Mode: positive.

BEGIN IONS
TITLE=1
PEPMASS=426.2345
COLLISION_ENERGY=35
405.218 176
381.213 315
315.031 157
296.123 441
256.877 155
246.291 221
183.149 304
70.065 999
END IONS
Neutral losses: CH3NO to 381.213. Retention 5.5 min.

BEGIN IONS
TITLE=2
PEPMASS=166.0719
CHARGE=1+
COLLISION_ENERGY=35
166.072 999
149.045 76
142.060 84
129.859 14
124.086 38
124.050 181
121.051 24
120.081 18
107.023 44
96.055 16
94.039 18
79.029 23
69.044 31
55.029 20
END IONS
[M+H]+ of C6H7N5O; best candidate, uncertain: 7-MeG, Cn1cnc2nc(N)nc(O)c21. Class: Imidazopyrimidines. Retention 5.9 min.
Annotated peaks: 166.072 = C6H8N5O+ precursor | 149.045 = C6H5N4O+ (loss of NH3) | 124.050 = C5H6N3O+ (loss of CH2N2) | 121.051 = C5H5N4+ (loss of CH3NO) | 107.023 = C5H3N2O+ (loss of CH5N3) | 96.055 = C4H6N3+ (loss of C2H2N2O) | 94.039 = C4H4N3+ (loss of C2H4N2O) | 79.029 = C4H3N2+ (loss of C2H5N3O) | 69.044 = C3H5N2+ (loss of C3H3N3O) | 55.029 = C2H3N2+
Possible structures for C6H7N5O [M+H]+ (probability): 7-MeG, Cn1cnc2nc(N)nc(O)c21: 0.68 | 9-Methylguanine, Cn1cnc2c(O)nc(N)nc21: 0.06 | something else: 0.26

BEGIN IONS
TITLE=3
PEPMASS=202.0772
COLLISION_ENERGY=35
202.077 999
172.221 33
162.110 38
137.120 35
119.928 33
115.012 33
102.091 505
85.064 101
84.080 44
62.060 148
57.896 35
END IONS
Not annotated. The spectrum may be mixed. Retention 5.8 min.

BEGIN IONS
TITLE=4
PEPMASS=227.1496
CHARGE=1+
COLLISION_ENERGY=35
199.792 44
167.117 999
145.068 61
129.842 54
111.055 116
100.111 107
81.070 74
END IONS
Ion formula probably C10H19N4O2+. Retention 5.7 min.
Annotated peaks: 167.117 = C9H15N2O+ (loss of CH4N2O) | 111.055 = C5H7N2O+ | 100.111 = C6H14N+ | 81.070 = C6H9+

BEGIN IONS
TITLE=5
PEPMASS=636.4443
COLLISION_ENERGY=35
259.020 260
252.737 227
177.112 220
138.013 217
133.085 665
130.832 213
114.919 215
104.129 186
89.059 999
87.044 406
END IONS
Ion formula probably C36H62NO8+. This scan alone may not settle the call. The spectrum may be mixed. Retention 5.6 min.
Annotated peaks: 87.044 = C4H7O2+

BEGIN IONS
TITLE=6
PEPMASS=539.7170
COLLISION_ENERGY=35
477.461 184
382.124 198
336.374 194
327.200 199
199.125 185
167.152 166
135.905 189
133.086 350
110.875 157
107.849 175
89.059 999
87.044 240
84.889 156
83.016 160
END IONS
No annotation. Retention 5.6 min.

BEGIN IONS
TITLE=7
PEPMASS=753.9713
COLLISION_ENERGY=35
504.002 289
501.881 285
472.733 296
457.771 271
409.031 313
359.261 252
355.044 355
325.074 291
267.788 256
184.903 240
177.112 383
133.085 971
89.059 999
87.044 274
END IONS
No annotation. Retention 5.6 min.

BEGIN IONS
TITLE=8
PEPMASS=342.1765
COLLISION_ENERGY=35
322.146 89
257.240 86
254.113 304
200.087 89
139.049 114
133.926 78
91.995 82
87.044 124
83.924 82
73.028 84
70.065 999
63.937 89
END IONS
Not annotated. Retention 5.5 min.

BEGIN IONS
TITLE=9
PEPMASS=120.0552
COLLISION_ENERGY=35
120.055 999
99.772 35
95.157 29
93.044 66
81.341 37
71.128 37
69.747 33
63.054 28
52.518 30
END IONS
The ion is C6H6N3+. This scan alone may not settle the call. Retention 6.0 min.

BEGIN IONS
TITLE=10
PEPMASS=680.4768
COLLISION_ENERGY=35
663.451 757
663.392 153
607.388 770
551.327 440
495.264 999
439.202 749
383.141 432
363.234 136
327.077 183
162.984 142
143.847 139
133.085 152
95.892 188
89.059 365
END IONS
Likely formula C42H63O4P ([M+NH4]+, ion C42H67NO4P+). Class: Organic phosphoric acids and derivatives. Retention 5.7 min.
Annotated peaks: 663.451 = C42H64O4P+ (loss of NH3) | 607.388 = C38H56O4P+ (loss of C4H11N) | 551.327 = C34H48O4P+ | 495.264 = C30H40O4P+ | 439.202 = C26H32O4P+ | 327.077 = C18H16O4P+
Possible structures for C42H63O4P [M+NH4]+ (probability): Tris(2,4-di-tert-butylphenyl)phosphate, CC(C)(C)c1ccc(OP(=O)(Oc2ccc(C(C)(C)C)cc2C(C)(C)C)Oc2ccc(C(C)(C)C)cc2C(C)(C)C)c(C(C)(C)C)c1: 0.30 | something else: 0.70

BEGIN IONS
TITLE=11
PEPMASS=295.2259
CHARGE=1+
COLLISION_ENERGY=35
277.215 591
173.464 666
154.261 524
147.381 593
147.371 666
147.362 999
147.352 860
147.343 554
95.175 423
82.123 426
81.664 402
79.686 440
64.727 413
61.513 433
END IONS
Ion formula probably C18H31O3+. This scan alone may not settle the call. Some main peaks are unassigned, so the spectrum may be mixed. Retention 6.0 min.

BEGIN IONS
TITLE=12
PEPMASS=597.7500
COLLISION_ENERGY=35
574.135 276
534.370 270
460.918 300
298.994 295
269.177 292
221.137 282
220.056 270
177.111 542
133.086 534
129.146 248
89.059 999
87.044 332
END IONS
Not annotated. The spectrum may be mixed. Retention 5.5 min.

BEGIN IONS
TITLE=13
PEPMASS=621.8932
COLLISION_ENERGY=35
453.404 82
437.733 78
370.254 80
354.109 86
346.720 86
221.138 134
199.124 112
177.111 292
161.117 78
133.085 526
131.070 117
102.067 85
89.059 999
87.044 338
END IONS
Unassigned. The spectrum may be mixed. Retention 5.5 min.

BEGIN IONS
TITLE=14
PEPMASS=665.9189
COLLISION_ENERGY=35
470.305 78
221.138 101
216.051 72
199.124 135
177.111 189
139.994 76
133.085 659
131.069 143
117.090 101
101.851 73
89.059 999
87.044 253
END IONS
Unknown. The spectrum may be mixed. Retention 5.7 min.

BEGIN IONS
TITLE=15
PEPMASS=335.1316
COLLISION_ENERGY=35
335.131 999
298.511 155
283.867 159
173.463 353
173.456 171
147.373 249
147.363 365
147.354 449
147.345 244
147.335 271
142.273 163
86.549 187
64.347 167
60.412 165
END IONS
Ion formula probably C13H20N4NaO5+. This scan alone may not settle the call. Some main peaks are unassigned, so the spectrum may be mixed. Retention 6.0 min.

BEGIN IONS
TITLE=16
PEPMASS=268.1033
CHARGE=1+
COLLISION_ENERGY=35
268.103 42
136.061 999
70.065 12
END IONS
Tentatively Adenosine, Nc1ncnc2c1ncn2C1OC(CO)C(O)C1O or a related isomer (C10H13N5O4, [M+H]+). Retention 5.5 min.
Annotated peaks: 268.103 = C10H14N5O4+ precursor | 136.061 = C5H6N5+
Possible structures for C10H13N5O4 [M+H]+ (probability): Adenosine, Nc1ncnc2c1ncn2C1OC(CO)C(O)C1O: 0.30 | something else: 0.70

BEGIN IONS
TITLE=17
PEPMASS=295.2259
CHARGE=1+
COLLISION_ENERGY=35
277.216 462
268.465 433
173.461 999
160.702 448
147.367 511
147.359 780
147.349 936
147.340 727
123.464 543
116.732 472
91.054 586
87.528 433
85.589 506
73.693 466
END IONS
The ion is C18H31O3+. Some main peaks are unassigned, so the spectrum may be mixed. Retention 5.5 min.

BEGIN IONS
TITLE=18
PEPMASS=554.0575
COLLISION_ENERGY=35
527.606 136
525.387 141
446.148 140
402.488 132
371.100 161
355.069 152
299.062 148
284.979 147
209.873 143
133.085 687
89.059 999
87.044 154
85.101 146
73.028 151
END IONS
Not annotated. The spectrum may be mixed. Retention 6.0 min.

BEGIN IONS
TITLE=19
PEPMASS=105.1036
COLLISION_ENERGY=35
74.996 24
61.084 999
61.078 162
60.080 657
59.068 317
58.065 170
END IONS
Unassigned. The spectrum may be mixed. Retention 5.5 min.

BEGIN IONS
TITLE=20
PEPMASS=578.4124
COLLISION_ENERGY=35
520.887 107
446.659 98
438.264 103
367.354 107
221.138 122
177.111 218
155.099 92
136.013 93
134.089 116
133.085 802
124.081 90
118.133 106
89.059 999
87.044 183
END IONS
No confident match or formula. The spectrum may be mixed. Retention 5.9 min.

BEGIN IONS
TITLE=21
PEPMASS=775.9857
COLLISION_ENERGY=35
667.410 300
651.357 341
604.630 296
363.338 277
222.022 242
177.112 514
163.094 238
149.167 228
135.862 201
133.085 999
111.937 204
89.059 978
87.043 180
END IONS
Unassigned. The spectrum may be mixed. Retention 5.9 min.

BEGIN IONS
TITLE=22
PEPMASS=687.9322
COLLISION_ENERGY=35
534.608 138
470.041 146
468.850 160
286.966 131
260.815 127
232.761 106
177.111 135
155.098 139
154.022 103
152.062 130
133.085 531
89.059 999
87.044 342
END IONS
No confident match or formula. The spectrum may be mixed. Retention 5.6 min.

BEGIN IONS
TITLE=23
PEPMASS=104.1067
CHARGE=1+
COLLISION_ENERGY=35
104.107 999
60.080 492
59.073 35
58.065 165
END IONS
Tentatively Choline, C[N+](C)(C)CCO or a related isomer (C5H14NO, [M]+). Class: Organonitrogen compounds. Retention 5.5 min.
Annotated peaks: 104.107 = C5H14NO+ precursor | 60.080 = C3H10N+ (loss of C2H4O) | 58.065 = C3H8N+ (loss of C2H6O)
Possible structures for C5H14NO [M]+ (probability): Choline, C[N+](C)(C)CCO: 0.47 | something else: 0.53

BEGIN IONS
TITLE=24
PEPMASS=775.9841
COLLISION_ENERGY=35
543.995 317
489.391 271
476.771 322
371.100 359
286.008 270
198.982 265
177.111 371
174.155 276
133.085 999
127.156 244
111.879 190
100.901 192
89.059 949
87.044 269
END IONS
Unknown. The spectrum may be mixed. Retention 5.5 min.

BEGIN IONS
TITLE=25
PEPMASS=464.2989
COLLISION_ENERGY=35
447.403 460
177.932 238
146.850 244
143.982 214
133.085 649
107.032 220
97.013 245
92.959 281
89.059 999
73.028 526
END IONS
Ion formula probably C26H42NO6+. The spectrum may be mixed. Retention 5.7 min.
Annotated peaks: 97.013 = CH5O5+ | 73.028 = C3H5O2+
Possible structures for C26H38O6 [M+NH4]+ (probability): CC(=O)OC1CC2=CC(O)C3C4CCC(C(C)C5OCCO5)C4(C)CCC3C2(C)C2OC12: 0.13 | something else: 0.87

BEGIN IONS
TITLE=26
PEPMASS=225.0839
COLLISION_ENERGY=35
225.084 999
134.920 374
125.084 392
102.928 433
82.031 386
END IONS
The ion is C8H14N2NaO4+. Another ion of the same compound would help confirm this. Retention 5.8 min.

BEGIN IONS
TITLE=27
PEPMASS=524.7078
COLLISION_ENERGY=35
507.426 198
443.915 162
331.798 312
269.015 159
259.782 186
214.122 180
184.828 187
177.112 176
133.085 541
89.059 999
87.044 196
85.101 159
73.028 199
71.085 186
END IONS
No confident match or formula. The spectrum may be mixed. Retention 5.9 min.

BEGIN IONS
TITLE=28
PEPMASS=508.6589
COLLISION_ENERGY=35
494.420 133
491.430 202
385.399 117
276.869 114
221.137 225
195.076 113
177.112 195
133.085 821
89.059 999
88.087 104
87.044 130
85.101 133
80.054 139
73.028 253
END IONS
No annotation. The spectrum may be mixed. Retention 5.6 min.

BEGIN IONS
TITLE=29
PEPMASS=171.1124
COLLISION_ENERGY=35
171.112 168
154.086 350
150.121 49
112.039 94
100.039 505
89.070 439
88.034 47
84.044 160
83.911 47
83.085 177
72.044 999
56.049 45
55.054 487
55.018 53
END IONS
Likely formula C8H14N2O2 ([M+H]+, ion C8H15N2O2+). The spectrum may be mixed. Retention 5.9 min.
Annotated peaks: 171.112 = C8H15N2O2+ precursor | 154.086 = C8H12NO2+ (loss of NH3) | 112.039 = C5H6NO2+ (loss of C3H9N) | 100.039 = C4H6NO2+ (loss of C4H9N) | 89.070 = C3H9N2O+ (loss of C5H6O) | 84.044 = C4H6NO+ (loss of C4H9NO) | 83.085 = C6H11+ (loss of C2H4N2O2) | 72.044 = C3H6NO+ (loss of C5H9NO) | 56.049 = C3H6N+ | 55.054 = C4H7+ | 55.018 = C3H3O+

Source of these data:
Organism or sample type: Homo sapiens
Instrument: Obitrap ID-X Tribrid
Method: HILIC, positive ESI, metabolomics
Clinical group: deceased body donor
Decomposition stage: Skeletonised
Time: 872 days post-mortem
Material: tibial bone
Data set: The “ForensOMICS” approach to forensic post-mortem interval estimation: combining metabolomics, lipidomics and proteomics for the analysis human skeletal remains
